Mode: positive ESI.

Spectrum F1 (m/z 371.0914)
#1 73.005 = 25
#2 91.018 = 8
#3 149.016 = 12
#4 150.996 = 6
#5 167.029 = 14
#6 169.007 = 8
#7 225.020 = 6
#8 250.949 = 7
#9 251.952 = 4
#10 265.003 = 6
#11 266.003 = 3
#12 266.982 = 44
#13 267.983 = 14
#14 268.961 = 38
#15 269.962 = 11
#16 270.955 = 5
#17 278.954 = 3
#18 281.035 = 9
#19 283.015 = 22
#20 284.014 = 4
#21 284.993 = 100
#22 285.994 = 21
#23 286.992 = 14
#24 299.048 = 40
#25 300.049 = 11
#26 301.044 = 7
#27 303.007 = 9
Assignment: Likely iron adduct ion: FeC14H23N2O6+. A better scan would help confirm this. Elutes at 372 s.

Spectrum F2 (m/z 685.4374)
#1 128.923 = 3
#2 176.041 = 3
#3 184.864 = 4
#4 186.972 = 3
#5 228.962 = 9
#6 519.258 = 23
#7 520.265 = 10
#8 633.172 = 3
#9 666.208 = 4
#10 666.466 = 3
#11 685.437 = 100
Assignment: Ion formula C42H63NaO4P+; adduct and structure open. This ion alone may not settle the call. Elutes at 388 s.

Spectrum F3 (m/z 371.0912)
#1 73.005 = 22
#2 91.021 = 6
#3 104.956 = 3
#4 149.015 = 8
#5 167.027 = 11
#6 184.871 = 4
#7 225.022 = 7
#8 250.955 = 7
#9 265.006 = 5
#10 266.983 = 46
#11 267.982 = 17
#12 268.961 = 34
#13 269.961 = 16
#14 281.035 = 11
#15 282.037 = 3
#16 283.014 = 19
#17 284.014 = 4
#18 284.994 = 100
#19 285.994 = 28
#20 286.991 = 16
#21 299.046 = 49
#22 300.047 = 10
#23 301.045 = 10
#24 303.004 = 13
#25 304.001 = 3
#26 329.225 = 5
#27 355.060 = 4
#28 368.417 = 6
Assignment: Tentative formulas, best first: C15H19N2O7S+ (score 0.13, explains 57%). Elutes at 394 s.

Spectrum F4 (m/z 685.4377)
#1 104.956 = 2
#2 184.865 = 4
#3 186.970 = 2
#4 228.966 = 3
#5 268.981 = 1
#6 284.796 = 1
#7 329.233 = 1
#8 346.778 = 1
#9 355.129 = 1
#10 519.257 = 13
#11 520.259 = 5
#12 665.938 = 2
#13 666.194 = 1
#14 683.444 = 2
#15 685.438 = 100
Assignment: Tentative composition C42H63NaO4P+. This ion alone may not settle the call. Elutes at 398 s.

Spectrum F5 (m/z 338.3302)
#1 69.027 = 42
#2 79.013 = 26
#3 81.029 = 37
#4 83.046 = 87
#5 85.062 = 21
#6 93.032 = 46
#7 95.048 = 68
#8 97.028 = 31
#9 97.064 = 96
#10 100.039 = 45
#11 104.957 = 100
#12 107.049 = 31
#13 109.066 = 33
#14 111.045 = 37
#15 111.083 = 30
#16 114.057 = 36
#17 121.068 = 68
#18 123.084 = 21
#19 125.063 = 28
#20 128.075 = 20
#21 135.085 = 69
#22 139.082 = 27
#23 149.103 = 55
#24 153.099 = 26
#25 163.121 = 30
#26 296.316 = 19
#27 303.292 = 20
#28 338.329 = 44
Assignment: Losses from the precursor: H2O + NH3 to 303.292. Elutes at 403 s.

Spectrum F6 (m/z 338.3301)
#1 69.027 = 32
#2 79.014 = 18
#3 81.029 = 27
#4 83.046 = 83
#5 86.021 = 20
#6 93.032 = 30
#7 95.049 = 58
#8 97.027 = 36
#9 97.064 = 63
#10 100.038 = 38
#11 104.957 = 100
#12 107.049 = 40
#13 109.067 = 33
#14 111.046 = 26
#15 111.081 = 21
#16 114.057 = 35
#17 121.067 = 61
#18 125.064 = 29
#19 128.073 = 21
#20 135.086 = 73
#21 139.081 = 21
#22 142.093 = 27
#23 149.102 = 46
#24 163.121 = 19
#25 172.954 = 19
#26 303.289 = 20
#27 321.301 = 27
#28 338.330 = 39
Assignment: Not annotated. Elutes at 410 s.

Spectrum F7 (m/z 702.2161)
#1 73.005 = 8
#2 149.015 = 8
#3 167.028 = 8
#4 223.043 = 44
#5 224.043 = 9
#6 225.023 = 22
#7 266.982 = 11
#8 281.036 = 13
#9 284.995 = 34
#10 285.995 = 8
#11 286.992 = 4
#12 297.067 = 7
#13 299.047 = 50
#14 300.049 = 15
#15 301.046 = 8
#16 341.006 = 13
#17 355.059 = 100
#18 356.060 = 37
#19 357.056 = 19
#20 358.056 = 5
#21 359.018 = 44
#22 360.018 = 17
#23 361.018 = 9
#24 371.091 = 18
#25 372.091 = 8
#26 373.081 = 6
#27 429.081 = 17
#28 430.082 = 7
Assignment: Tentative formulas, best first: C32H36N3O15+ (score 0.11, explains 97%). Elutes at 413 s.

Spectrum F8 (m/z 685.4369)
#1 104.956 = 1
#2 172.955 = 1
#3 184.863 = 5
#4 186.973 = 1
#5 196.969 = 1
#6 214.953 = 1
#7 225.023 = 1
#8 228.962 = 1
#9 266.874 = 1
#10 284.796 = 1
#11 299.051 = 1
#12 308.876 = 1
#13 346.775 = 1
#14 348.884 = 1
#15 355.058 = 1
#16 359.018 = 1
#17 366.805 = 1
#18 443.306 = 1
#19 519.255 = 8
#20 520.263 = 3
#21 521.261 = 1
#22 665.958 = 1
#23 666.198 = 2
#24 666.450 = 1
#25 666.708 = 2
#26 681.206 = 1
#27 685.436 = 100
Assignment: Tentative composition C42H63NaO4P+. This ion alone may not settle the call. Elutes at 417 s.

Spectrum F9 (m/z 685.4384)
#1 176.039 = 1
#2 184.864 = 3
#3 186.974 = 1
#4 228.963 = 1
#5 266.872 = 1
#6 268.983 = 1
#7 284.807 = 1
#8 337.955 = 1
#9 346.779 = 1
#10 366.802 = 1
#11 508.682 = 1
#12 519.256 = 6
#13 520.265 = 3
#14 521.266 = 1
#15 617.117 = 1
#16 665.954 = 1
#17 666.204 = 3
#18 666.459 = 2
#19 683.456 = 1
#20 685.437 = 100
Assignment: Ion formula C42H63NaO4P+; adduct and structure open. This ion alone may not settle the call. Elutes at 420 s.

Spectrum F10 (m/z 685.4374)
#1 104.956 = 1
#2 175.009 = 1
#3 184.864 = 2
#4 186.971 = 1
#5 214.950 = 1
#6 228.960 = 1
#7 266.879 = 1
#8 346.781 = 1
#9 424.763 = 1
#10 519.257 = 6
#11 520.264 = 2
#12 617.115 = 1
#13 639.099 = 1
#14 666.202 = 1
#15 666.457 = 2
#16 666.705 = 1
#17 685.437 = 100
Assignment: Ion formula C42H63NaO4P+; adduct and structure open. This ion alone may not settle the call. Elutes at 421 s.

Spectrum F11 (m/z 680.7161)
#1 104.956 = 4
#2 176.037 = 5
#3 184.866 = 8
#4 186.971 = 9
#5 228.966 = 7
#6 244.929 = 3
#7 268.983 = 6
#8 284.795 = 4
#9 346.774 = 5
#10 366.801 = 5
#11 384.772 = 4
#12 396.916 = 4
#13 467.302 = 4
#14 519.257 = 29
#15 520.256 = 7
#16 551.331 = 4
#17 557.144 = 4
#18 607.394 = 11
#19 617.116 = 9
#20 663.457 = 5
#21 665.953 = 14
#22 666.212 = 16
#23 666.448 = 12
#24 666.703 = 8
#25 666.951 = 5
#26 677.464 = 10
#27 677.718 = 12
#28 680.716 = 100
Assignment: Likely inorganic or metal-containing ion. A better scan would help confirm this. Elutes at 425 s.

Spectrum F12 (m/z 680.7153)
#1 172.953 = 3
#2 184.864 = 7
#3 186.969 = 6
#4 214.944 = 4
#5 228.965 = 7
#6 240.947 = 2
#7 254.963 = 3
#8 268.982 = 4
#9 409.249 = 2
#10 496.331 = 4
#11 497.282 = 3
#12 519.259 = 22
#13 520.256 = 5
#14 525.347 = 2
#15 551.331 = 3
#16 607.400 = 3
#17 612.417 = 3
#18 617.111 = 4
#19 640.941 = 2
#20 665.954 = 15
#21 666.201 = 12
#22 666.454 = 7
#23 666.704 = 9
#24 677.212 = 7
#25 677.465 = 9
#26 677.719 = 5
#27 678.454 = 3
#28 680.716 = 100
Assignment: Likely inorganic or metal-containing ion. A better scan would help confirm this. Elutes at 427 s.

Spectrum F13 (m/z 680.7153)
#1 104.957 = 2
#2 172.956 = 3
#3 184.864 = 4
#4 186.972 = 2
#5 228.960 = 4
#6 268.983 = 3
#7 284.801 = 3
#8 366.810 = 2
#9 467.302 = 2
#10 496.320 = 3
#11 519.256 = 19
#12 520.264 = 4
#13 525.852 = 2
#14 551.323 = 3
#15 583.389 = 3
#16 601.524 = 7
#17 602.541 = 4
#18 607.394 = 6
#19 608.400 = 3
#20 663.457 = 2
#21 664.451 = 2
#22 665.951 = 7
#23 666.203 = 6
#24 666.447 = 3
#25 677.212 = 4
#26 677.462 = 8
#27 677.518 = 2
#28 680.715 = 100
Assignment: Likely inorganic or metal-containing ion. A better scan would help confirm this. Elutes at 438 s.

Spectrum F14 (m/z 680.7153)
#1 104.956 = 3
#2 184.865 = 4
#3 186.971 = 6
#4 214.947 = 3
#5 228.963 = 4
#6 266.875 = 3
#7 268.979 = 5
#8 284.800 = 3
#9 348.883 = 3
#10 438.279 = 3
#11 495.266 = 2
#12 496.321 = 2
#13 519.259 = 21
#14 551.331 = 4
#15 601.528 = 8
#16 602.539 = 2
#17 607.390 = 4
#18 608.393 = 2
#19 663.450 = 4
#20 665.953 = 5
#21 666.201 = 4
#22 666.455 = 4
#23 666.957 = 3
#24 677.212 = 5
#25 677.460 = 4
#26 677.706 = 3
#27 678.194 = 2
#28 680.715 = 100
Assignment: Likely inorganic or metal-containing ion. A better scan would help confirm this. Elutes at 439 s.

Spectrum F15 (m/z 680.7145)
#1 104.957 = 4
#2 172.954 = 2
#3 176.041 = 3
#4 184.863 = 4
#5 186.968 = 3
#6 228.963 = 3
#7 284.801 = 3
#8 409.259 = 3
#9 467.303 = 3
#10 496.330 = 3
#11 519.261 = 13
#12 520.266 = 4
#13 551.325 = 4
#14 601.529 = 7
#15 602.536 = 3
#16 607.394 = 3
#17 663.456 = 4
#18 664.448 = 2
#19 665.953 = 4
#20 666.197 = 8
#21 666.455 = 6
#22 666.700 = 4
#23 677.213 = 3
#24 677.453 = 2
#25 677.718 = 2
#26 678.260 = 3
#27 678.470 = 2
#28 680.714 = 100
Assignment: Likely inorganic or metal-containing ion. A better scan would help confirm this. Elutes at 441 s.

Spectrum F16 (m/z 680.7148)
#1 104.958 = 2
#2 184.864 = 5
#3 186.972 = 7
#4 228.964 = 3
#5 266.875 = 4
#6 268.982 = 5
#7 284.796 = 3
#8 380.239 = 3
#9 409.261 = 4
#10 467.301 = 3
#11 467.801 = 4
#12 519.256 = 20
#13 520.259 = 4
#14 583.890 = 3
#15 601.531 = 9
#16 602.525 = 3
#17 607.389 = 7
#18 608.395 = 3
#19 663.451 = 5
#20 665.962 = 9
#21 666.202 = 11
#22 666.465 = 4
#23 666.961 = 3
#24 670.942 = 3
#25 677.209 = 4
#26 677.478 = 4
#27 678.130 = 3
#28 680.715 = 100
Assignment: Likely inorganic or metal-containing ion. A better scan would help confirm this. Elutes at 442 s.

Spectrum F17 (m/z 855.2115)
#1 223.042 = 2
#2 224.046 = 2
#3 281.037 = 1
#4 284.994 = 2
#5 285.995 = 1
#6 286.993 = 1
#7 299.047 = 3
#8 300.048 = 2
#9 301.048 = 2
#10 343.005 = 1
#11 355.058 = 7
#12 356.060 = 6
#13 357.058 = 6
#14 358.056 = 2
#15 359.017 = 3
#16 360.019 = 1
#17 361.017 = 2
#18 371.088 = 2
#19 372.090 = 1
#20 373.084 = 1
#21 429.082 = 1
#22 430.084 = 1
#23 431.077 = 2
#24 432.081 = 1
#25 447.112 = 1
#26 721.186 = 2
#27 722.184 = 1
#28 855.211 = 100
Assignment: Tentative composition C42H40NaO18+. A better scan would help confirm this. Elutes at 451 s.
Peak formulas, by exact mass: 223.042 C5H12NaO8+ | 224.046 C14H8O3+• | 284.994 C3H9O15+ | 285.995 C10H6O10+• | 300.048 C12H12O9+• | 301.048 C17H10NaO4+ | 343.005 C14H8NaO9+ | 355.058 C20H12NaO5+ | 357.058 C16H14NaO8+ | 361.017 C14H10NaO10+ | 371.088 C21H16NaO5+ | 429.082 C21H17O10+ | 431.077 C24H15O8+ | 721.186 C38H34NaO13+ | 855.211 precursor

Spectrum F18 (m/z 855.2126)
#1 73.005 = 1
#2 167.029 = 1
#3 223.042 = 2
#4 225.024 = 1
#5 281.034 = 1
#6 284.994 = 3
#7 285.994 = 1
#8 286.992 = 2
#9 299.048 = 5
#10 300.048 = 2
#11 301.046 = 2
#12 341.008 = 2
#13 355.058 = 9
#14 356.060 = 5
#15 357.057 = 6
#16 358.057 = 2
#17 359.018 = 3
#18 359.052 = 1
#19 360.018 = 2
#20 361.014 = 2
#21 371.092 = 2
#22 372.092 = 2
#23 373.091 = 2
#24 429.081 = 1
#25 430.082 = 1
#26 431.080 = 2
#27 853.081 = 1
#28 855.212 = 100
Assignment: Tentative composition C42H40NaO18+. A better scan would help confirm this. Elutes at 452 s.
Peak formulas, by exact mass: 223.042 C5H12NaO8+ | 225.024 C6H9O9+ | 281.034 C5H13O13+ | 284.994 C3H9O15+ | 285.994 C8H7NaO10+• | 300.048 C12H12O9+• | 355.058 C20H12NaO5+ | 357.057 C16H14NaO8+ | 359.052 C19H12NaO6+ | 371.092 C23H15O5+ | 855.212 precursor

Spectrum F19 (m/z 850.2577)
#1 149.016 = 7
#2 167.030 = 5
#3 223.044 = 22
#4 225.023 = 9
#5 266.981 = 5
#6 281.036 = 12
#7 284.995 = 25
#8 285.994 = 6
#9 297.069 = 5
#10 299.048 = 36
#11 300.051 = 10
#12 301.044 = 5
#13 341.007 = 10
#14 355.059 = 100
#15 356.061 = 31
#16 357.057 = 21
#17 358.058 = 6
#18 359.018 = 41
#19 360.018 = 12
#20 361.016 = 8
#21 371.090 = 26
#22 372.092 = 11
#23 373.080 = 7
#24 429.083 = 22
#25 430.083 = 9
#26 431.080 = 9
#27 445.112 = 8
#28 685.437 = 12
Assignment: Tentative composition C42H44NO18+. This ion alone may not settle the call. Elutes at 453 s.
Peak formulas, by exact mass: 225.023 C6H9O9+ | 281.036 C5H13O13+ | 284.995 C3H9O15+ | 360.018 C9H12O15+• | 371.090 C23H15O5+ | 429.083 C21H17O10+ | 431.080 C17H19O13+ | 445.112 C22H21O10+

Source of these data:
MS platform: impact HD
Run type: blank
Project: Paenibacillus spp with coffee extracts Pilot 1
